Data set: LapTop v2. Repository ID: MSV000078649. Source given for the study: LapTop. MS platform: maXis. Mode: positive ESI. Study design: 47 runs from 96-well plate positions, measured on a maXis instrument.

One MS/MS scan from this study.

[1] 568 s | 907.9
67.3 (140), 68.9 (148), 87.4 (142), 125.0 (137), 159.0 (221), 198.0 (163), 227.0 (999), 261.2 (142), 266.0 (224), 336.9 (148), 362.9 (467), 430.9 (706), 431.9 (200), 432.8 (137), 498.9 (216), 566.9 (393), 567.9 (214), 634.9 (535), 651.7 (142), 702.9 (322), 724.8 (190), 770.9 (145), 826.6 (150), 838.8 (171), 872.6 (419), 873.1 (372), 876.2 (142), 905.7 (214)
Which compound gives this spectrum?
Best ion formula, uncertain: C57H112NO6+. What was isolated is the M+1 isotope of that ion.
